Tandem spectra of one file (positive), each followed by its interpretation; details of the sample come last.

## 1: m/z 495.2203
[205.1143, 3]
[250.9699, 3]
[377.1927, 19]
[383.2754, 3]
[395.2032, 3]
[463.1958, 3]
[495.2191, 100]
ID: Likely formula C23H36O10 ([M+Na]+, ion C23H36NaO10+). A better scan would help confirm this. Confidence 0.91. It comes off at 11.0 min.
Peak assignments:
  495.2191 precursor
  395.2032 C19H32NaO7+
  377.1927 C19H30NaO6+

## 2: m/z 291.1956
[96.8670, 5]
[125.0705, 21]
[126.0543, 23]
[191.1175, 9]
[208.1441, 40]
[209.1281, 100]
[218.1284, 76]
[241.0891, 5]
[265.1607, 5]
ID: Formula: undetermined. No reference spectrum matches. It comes off at 11.0 min.

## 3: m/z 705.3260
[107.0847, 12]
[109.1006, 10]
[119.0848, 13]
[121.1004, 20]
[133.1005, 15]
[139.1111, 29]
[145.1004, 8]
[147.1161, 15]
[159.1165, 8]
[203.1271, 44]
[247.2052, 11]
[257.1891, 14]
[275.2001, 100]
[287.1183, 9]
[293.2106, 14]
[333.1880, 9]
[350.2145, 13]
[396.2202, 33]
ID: Low-mass fragments fit 159.1165 C12H15+, 147.1161 C11H15+, 145.1004 C11H13+, 139.1111 C9H15O+, 133.1005 C10H13+, 121.1004 C9H13+, 119.0848 C9H11+, 109.1006 C8H13+, 107.0847 C8H11+. Formula: undetermined. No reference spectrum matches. It comes off at 10.7 min.

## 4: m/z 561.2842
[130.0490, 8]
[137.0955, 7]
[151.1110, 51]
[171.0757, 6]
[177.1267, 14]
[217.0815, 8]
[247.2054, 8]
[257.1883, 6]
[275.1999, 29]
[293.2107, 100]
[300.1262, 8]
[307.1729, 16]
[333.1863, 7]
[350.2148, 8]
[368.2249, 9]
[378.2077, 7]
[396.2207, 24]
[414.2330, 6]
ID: Low-mass fragments fit 171.0757 C7H11N2O3+, 151.1110 C10H15O+, 137.0955 C9H13O+, 130.0490 C5H8NO3+. Formula: undetermined. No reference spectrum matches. It comes off at 10.9 min.

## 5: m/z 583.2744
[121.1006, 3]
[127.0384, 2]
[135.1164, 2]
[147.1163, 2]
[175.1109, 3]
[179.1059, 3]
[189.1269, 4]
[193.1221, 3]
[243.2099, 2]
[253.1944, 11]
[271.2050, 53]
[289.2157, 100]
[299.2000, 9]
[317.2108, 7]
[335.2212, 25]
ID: Likely formula C29H42O12 ([M+H]+, ion C29H43O12+). Confidence 0.86. It comes off at 10.9 min.
Peak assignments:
  335.2212 C20H31O4+
  299.2000 C20H27O2+
  289.2157 C19H29O2+
  271.2050 C19H27O+
  253.1944 C19H25+
  189.1269 C13H17O+

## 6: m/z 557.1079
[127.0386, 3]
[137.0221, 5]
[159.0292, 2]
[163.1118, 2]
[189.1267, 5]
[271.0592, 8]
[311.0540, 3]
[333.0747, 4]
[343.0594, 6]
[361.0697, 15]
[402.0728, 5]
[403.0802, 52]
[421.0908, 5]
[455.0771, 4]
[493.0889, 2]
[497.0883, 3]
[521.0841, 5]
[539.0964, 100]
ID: Likely formula C30H20O11 ([M+H]+, ion C30H21O11+). Confidence 0.73. It comes off at 10.9 min.
Peak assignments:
  539.0964 C30H19O10+ (H2O lost)
  521.0841 C30H17O9+ (2 H2O lost)
  421.0908 C23H17O8+
  403.0802 C23H15O7+
  361.0697 C21H13O6+
  343.0594 C21H11O5+
  271.0592 C15H11O5+
  137.0221 C7H5O3+

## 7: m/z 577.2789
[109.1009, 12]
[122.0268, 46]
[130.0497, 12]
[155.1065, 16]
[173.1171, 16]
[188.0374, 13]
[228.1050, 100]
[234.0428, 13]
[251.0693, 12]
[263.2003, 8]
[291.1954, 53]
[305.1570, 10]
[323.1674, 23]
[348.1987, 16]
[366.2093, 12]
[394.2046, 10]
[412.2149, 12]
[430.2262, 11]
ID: Low-mass fragments fit 155.1065 C9H15O2+, 130.0497 C5H8NO3+, 109.1009 C8H13+. Formula: undetermined. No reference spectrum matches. It comes off at 10.7 min.

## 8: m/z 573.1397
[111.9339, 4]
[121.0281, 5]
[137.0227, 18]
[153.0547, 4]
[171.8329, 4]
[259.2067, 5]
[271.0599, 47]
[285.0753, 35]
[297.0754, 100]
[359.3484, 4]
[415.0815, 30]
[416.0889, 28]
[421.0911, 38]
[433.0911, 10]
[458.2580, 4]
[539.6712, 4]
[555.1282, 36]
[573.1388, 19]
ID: Ion formula probably C31H25O11+. A better scan would help confirm this. Confidence 0.70. It comes off at 10.9 min.
Peak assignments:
  573.1388 precursor
  433.0911 C24H17O8+
  421.0911 C23H17O8+
  297.0754 C17H13O5+
  285.0753 C16H13O5+
  271.0599 C15H11O5+
  137.0227 C7H5O3+
  121.0281 C7H5O2+

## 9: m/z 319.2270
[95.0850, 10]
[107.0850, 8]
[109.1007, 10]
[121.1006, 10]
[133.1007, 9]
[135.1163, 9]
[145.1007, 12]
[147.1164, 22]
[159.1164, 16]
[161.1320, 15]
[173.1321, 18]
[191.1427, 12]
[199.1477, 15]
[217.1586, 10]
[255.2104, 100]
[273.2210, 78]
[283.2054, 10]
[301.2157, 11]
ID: Likely formula C20H30O3 ([M+H]+, ion C20H31O3+). Confidence 0.76. It comes off at 10.8 min.
Peak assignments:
  301.2157 C20H29O2+ (H2O lost)
  283.2054 C20H27O+ (2 H2O lost)
  273.2210 C19H29O+ (CH2O2 lost)
  255.2104 C19H27+ (CH2O2 + H2O lost)
  217.1586 C15H21O+
  199.1477 C15H19+
  191.1427 C13H19O+
  173.1321 C13H17+
  161.1320 C12H17+
  159.1164 C12H15+
  147.1164 C11H15+
  145.1007 C11H13+
  135.1163 C10H15+
  133.1007 C10H13+
  121.1006 C9H13+
  109.1007 C8H13+
  107.0850 C8H11+
  95.0850 C7H11+
Candidates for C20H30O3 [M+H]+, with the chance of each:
  Isosteviol, CC12CCC3C(CCC4C(C)(C(=O)O)CCCC34C)(CC1=O)C2 (0.12)
  Steviol, C=C1CC23CCC4C(C)(C(=O)O)CCCC4(C)C2CCC1(O)C3 (0.04)
  not listed (0.84)

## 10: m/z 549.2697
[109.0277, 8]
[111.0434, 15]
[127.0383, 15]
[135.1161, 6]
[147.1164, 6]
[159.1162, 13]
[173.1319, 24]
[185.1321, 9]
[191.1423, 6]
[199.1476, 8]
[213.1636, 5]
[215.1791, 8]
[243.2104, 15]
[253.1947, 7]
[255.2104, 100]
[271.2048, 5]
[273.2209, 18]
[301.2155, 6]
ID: Ion formula probably C29H41O10+. Confidence 0.80. It comes off at 10.8 min.
Peak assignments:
  301.2155 C20H29O2+
  273.2209 C19H29O+
  271.2048 C19H27O+
  255.2104 C19H27+
  253.1947 C19H25+
  243.2104 C18H27+
  215.1791 C16H23+
  213.1636 C16H21+
  199.1476 C15H19+
  191.1423 C13H19O+
  185.1321 C14H17+
  173.1319 C13H17+
  159.1162 C12H15+
  147.1164 C11H15+
  135.1161 C10H15+
  127.0383 C6H7O3+
  111.0434 C6H7O2+
  109.0277 C6H5O2+

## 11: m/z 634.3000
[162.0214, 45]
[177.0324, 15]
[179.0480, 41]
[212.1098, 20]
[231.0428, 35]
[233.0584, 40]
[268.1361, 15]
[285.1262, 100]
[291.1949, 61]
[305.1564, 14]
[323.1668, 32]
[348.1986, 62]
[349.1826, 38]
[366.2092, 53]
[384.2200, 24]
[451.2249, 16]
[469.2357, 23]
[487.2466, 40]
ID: Ion formula probably C28H48N3O11S+. Confidence 0.73. It comes off at 10.7 min.
Peak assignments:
  487.2466 C23H39N2O7S+
  469.2357 C23H37N2O6S+
  451.2249 C23H35N2O5S+
  366.2092 C20H32NO3S+
  348.1986 C20H30NO2S+
  323.1668 C18H27O3S+
  305.1564 C18H25O2S+
  291.1949 C18H27O3+
  268.1361 C14H22NO2S+
  212.1098 C11H18NOS+
  162.0214 C5H8NO3S+

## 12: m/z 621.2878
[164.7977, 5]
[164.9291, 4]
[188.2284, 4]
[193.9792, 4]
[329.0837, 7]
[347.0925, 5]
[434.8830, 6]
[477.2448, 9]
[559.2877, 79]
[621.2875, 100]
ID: Likely formula C30H46O12 ([M+Na]+, ion C30H46NaO12+). It comes off at 10.8 min.

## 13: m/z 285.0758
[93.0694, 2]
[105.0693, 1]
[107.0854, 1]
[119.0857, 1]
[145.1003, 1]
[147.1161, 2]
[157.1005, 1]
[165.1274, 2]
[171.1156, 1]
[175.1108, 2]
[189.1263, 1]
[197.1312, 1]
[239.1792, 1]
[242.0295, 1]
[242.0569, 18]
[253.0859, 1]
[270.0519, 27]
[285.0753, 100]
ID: [M+H]+ of C16H12O5; a weak lead is Acacetin, COc1ccc(-c2cc(=O)c3c(O)cc(O)cc3o2)cc1 or something close to it. Confidence 0.51. It comes off at 10.9 min.
Peak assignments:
  285.0753 precursor
  270.0519 C15H10O5+•
  242.0569 C14H10O4+•
Candidates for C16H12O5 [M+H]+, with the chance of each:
  Acacetin, COc1ccc(-c2cc(=O)c3c(O)cc(O)cc3o2)cc1 (0.20)
  Genkwanin, COc1cc(O)c2c(=O)cc(-c3ccc(O)cc3)oc2c1 (0.08)
  not listed (0.72)

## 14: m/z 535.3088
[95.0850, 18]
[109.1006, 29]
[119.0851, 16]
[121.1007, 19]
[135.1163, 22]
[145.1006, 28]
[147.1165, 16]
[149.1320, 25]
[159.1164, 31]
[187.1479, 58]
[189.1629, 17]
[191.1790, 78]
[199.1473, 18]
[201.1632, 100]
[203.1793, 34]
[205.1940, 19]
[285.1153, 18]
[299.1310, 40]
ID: Low-mass fragments fit 159.1164 C12H15+, 149.1320 C11H17+, 147.1165 C11H15+, 145.1006 C11H13+, 135.1163 C10H15+, 121.1007 C9H13+, 119.0851 C9H11+, 109.1006 C8H13+, 95.0850 C7H11+. Formula: undetermined. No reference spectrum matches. It comes off at 10.7 min.

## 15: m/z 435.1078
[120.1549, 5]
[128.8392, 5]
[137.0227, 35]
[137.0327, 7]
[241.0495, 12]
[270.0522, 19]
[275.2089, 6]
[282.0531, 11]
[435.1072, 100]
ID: Formula: undetermined. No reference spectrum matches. It comes off at 10.8 min.

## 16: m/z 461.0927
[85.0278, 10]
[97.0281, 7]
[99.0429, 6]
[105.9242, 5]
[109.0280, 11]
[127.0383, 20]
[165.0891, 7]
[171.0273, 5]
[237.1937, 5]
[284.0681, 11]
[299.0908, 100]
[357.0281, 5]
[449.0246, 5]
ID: Ion formula probably C18H21O14+. Another ion of the same compound would help confirm this. Confidence 0.67. It comes off at 10.9 min.
Peak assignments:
  357.0281 C10H13O14+
  171.0273 C7H7O5+
  127.0383 C6H7O3+
  109.0280 C6H5O2+
  99.0429 C5H7O2+
  97.0281 C5H5O2+
  85.0278 C4H5O2+

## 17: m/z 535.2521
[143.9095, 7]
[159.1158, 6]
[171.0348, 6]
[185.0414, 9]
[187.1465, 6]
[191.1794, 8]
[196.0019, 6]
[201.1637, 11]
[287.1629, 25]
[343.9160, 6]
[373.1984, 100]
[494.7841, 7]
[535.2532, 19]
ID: Ion formula probably C26H40NaO10+. Confidence 0.74. It comes off at 10.7 min.
Peak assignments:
  535.2532 precursor
  373.1984 C22H29O5+
  287.1629 C18H23O3+
  201.1637 C15H21+
  191.1794 C14H23+
  187.1465 C14H19+
  185.0414 C6H10NaO5+
  159.1158 C12H15+

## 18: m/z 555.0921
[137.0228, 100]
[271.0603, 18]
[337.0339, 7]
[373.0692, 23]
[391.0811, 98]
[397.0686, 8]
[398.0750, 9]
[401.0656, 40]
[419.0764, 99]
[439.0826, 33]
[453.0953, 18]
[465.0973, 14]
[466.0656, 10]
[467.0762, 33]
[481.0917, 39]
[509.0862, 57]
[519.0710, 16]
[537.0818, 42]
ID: Likely formula C30H18O11 ([M+H]+, ion C30H19O11+). It comes off at 11.0 min.

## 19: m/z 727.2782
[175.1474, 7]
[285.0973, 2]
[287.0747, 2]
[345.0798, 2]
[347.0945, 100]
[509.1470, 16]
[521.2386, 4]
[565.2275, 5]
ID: Ion formula probably C32H48NaO17+. Confidence 0.64. It comes off at 10.8 min.
Peak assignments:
  347.0945 C12H20NaO10+
  175.1474 C13H19+

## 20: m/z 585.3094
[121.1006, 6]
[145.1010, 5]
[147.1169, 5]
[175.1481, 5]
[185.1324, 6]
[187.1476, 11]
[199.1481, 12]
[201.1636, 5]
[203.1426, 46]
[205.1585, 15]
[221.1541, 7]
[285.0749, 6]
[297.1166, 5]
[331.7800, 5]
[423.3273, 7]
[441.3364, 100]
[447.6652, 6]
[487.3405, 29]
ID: Likely formula C30H48O9S ([M+H]+, ion C30H49O9S+). Confidence 0.74. It comes off at 10.8 min.
Peak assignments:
  487.3405 C30H47O5+ (H2O4S lost)
  423.3273 C26H47O2S+
  297.1166 C11H21O9+
  285.0749 C16H13O5+
  205.1585 C14H21O+
  203.1426 C14H19O+
  201.1636 C15H21+
  199.1481 C15H19+
  187.1476 C14H19+
  185.1324 C14H17+
  175.1481 C13H19+
  147.1169 C11H15+
  145.1010 C11H13+
  121.1006 C9H13+

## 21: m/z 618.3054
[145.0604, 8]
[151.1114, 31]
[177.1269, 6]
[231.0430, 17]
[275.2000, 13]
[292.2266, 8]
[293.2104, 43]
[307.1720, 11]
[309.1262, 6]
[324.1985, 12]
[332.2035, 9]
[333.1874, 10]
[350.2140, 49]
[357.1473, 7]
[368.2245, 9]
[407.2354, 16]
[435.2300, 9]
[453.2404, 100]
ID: Likely formula C28H47N3O10S ([M+H]+, ion C28H48N3O10S+). Confidence 0.75. It comes off at 10.8 min.
Peak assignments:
  453.2404 C23H37N2O5S+
  435.2300 C23H35N2O4S+
  407.2354 C22H35N2O3S+
  368.2245 C20H34NO3S+
  357.1473 C16H25N2O5S+
  350.2140 C20H32NO2S+
  333.1874 C20H29O2S+
  332.2035 C20H30NOS+
  324.1985 C18H30NO2S+
  307.1720 C18H27O2S+
  293.2104 C18H29O3+
  292.2266 C18H30NO2+
  275.2000 C18H27O2+
  177.1269 C12H17O+
  151.1114 C10H15O+
  145.0604 C5H9N2O3+

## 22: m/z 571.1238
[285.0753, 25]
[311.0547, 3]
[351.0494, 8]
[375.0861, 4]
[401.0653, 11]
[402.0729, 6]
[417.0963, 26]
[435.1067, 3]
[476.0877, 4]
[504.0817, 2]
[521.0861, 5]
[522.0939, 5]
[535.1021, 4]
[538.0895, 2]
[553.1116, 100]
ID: Likely formula C31H22O11 ([M+H]+, ion C31H23O11+). Confidence 0.87. It comes off at 10.8 min.
Peak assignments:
  553.1116 C31H21O10+ (H2O lost)
  521.0861 C30H17O9+ (CH6O2 lost)
  417.0963 C24H17O7+
  351.0494 C19H11O7+
  285.0753 C16H13O5+

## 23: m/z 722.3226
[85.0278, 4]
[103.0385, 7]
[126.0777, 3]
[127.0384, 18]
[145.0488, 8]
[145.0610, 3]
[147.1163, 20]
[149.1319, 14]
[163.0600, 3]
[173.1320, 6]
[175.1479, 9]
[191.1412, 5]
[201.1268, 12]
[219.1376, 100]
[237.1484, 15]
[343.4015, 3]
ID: Low-mass fragments fit 173.1320 C13H17+, 149.1319 C11H17+, 147.1163 C11H15+, 145.0488 C6H9O4+, 127.0384 C6H7O3+, 103.0385 C4H7O3+. Formula: undetermined. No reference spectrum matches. It comes off at 10.8 min.

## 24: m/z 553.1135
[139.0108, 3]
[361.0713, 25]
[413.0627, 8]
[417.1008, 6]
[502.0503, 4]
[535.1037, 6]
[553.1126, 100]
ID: Ion formula probably C31H21O10+. A better scan would help confirm this. It comes off at 10.8 min.

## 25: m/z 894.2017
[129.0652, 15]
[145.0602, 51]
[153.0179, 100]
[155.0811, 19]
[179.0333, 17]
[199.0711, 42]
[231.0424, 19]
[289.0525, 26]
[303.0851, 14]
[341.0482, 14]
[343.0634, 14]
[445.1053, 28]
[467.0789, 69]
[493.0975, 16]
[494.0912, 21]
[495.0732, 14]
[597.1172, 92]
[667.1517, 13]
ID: Low-mass fragments fit 155.0811 C7H11N2O2+, 145.0602 C5H9N2O3+, 129.0652 C5H9N2O2+. Formula: undetermined. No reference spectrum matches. It comes off at 10.9 min.

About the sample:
Organism or sample type: Sorghum bicolor
Mass spectrometer: Orbitrap Fusion
Preparation in this study: Roots ground under dry ice, methanol-chloroform-water extraction, polar phase concentrated 5x; Acquity HSS T3 UPLC, water/acetonitrile with formic acid, Orbitrap Fusion, positive ESI, data-dependent HCD MS2.
Material: root
Strain: accession PI29
Method: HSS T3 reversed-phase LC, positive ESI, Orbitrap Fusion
Dataset: Sorghum Root Metabolomics
Keywords: Sorghum, root, plant
